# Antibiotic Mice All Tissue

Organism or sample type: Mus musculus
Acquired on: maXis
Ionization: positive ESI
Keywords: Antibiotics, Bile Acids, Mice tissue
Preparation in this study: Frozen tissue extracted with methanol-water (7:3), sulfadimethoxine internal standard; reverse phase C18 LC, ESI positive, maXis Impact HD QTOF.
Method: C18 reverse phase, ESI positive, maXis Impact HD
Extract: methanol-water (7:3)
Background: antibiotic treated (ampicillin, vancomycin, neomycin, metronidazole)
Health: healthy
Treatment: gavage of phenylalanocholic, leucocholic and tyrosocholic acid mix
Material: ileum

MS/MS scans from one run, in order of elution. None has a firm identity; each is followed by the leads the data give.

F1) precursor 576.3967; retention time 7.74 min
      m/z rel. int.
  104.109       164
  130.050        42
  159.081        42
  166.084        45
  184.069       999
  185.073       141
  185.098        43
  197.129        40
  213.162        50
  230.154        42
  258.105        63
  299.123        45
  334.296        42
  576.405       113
Best ion formula, uncertain: C30H59NO7P+.

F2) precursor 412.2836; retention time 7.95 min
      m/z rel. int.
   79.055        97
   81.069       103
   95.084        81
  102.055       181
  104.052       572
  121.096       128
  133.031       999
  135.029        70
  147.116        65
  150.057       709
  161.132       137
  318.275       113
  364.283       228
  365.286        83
Tentatively the lipid FA 18:2 amide of methionine (C23H41NO3S, [M+H]+). Confidence 0.59.
Peak assignments: m/z 79.055 C6H7+ | m/z 81.069 C6H9+ | m/z 95.084 C7H11+ | m/z 102.055 C4H8NO2+ | m/z 104.052 C4H10NS+ | m/z 133.031 C5H9O2S+ | m/z 147.116 C11H15+ | m/z 150.057 C5H12NO2S+ | m/z 161.132 C12H17+ | m/z 364.283 C22H38NO3+ (loss of CH4S)

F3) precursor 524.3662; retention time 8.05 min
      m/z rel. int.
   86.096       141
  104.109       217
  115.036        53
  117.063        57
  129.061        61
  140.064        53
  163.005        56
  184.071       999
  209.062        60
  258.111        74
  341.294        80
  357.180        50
Best ion formula, uncertain: C26H55NO7P+. This scan alone may not settle the call.

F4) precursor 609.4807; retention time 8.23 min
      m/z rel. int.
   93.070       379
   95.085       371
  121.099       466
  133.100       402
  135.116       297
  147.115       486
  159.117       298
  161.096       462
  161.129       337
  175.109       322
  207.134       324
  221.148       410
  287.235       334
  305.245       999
Composition C40H65O4+; not identified further. Much of the strong signal is not assigned to this ion.

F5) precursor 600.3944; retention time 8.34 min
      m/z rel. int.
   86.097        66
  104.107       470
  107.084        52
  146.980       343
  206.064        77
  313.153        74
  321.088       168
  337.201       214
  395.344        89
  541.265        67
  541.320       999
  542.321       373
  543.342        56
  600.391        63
Composition C30H60NNaO7P+; not identified further.

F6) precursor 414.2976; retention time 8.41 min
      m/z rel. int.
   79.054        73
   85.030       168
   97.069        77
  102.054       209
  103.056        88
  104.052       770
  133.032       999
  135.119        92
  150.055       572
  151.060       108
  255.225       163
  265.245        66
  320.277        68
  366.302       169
Low-mass fragments fit 102.054 C4H8NO2+, 79.054 C6H7+. No confident formula. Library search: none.

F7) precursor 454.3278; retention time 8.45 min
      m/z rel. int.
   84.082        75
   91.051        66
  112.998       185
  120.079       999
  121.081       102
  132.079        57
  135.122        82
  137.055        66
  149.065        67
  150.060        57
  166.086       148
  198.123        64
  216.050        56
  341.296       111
Ion C29H44NO3+, likely [M+H]+ of C29H43NO3; structure open. Confidence 0.73.
Peak assignments: m/z 120.079 C8H10N+ | m/z 166.086 C9H12NO2+

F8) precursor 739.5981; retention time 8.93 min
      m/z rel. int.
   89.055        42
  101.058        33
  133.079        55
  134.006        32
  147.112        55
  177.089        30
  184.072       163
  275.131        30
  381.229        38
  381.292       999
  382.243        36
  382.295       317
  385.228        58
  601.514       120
Best ion formula, uncertain: C42H84NaO8+. This scan alone may not settle the call. Much of the strong signal is not assigned to this ion.

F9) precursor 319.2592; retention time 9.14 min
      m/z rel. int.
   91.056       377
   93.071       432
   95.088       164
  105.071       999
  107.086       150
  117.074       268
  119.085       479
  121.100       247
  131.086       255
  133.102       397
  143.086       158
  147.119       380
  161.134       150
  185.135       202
Low-mass fragments fit 119.085 C9H11+, 107.086 C8H11+, 105.071 C8H9+. No confident formula. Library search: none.

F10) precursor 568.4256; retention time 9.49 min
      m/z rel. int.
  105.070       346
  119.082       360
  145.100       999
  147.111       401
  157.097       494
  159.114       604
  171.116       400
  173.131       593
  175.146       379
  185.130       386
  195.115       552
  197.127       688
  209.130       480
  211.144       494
Low-mass fragments fit 145.100 C11H13+, 105.070 C8H9+. No confident formula. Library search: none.

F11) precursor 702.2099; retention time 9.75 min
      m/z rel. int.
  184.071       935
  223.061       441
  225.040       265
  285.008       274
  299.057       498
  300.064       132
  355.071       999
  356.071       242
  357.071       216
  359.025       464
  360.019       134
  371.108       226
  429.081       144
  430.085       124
Likely siloxane background ion. Confidence 0.95.

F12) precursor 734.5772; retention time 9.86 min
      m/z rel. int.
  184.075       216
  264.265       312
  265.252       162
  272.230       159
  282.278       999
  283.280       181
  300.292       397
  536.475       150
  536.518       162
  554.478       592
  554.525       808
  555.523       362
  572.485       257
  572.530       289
Probably HexCer 34:0;O4, C40H79NO10, as [M+H]+. Confidence 0.76.
Peak assignments: m/z 184.075 C12H10NO+ | m/z 265.252 C18H33O+ | m/z 282.278 C18H36NO+ | m/z 536.518 C38H66N+ | m/z 554.478 C33H64NO5+ | m/z 572.485 C33H66NO6+

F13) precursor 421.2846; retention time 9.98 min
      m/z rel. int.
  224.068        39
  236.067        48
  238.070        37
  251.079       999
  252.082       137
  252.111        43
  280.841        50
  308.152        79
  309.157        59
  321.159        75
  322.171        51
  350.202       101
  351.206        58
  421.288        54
Ion C27H37N2O2+, likely [M+H]+ of C27H36N2O2; structure open. This scan alone may not settle the call. Confidence 0.72.
Structure candidates for C27H36N2O2 [M+H]+, most likely first: 1-(2-ethylhexylamino)-4-(pentylamino)anthracene-9,10-dione, CCCCCNc1ccc(NCC(CC)CCCC)c2c1C(=O)c1ccccc1C2=O: 9% | CCCCCCCCNc1ccc(NCCCCC)c2c1C(=O)c1ccccc1C2=O (in silico): 7% | none of these: 84%
Peak assignments: m/z 251.079 C15H11N2O2+ | m/z 309.157 C19H21N2O2+ | m/z 321.159 C20H21N2O2+ | m/z 351.206 C22H27N2O2+ (loss of C5H10) | m/z 421.288 C27H37N2O2+ (precursor)

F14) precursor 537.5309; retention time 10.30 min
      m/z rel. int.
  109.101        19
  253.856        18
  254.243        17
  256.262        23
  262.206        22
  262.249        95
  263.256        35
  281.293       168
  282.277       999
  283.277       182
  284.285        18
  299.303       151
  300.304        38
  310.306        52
Ion C34H69N2O2+, likely [M+H]+ of C34H68N2O2; structure open. This scan alone may not settle the call. Confidence 0.72.
Structure candidates for C34H68N2O2 [M+H]+, most likely first: N-[2-(hexadecanoylamino)ethyl]hexadecanamide, CCCCCCCCCCCCCCCC(=O)NCCNC(=O)CCCCCCCCCCCCCCC: 36% | none of these: 64%
Peak assignments: m/z 281.293 C18H37N2+ | m/z 282.277 C18H36NO+ | m/z 299.303 C18H39N2O+

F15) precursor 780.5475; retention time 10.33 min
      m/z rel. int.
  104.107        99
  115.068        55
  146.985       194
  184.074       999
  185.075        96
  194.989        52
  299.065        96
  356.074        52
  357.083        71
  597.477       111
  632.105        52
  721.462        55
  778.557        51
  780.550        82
Ion C44H79NO8P+, likely [M+H]+ of C44H78NO8P; structure open. Class: Glycerophospholipids. Confidence 0.84.
Peak assignments: m/z 104.107 C5H14NO+ | m/z 146.985 C4H4O4P+ | m/z 299.065 C13H16O6P+ | m/z 780.550 C44H79NO8P+ (precursor)

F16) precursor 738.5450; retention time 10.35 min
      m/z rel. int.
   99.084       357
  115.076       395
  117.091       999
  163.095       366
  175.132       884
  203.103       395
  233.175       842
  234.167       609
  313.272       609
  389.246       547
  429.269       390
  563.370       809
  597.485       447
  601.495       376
Tentatively the lipid PC O-34:5 (C42H76NO7P, [M+H]+). This scan alone may not settle the call. Confidence 0.67.
Peak assignments: m/z 115.076 C6H11O2+ | m/z 117.091 C6H13O2+ | m/z 175.132 C9H19O3+ | m/z 233.175 C12H25O4+ | m/z 313.272 C19H37O3+ | m/z 563.370 C32H54NO5P+• | m/z 601.495 C35H70O5P+

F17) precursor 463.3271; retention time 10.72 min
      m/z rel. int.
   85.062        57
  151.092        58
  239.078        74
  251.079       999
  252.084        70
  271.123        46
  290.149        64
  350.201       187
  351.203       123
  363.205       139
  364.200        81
Best ion formula, uncertain: C30H43N2O2+. This scan alone may not settle the call. Much of the strong signal is not assigned to this ion.

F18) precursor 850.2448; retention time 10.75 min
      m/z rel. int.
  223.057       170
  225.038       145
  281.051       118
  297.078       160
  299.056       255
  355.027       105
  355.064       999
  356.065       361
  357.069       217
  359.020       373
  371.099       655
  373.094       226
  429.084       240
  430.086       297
Likely siloxane background ion. This scan alone may not settle the call. Confidence 0.93.

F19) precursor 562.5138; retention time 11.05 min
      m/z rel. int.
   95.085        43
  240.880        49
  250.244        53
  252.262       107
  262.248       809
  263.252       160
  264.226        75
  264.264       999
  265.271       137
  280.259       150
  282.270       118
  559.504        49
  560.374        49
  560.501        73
Best ion formula, uncertain: C36H68NO3+. This scan alone may not settle the call. Much of the strong signal is not assigned to this ion.

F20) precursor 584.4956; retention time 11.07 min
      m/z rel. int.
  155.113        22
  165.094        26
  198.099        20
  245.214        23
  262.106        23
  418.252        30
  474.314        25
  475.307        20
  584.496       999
Best ion formula, uncertain: C36H67NNaO3+. This ion alone may not settle the call.

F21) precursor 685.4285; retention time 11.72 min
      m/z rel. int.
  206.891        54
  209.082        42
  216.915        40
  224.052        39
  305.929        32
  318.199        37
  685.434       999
Best ion formula, uncertain: C42H63NaO4P+. This ion alone may not settle the call.

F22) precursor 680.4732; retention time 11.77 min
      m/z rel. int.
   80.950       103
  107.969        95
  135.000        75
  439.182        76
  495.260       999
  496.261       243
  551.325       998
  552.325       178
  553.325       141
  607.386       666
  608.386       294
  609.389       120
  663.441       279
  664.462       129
Best ion formula, uncertain: C42H67NO4P+. Class: Organic phosphoric acids and derivatives. Confidence 0.86.
Peak assignments: m/z 551.325 C34H48O4P+ | m/z 552.325 C33H47NO4P+ | m/z 607.386 C38H56O4P+ (loss of C4H11N) | m/z 608.386 C37H55NO4P+ (loss of C5H12) | m/z 664.462 C42H65O4P+•

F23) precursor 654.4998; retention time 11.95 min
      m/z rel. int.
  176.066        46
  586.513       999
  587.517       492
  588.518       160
Likely inorganic or metal-containing ion. Confidence 0.80.
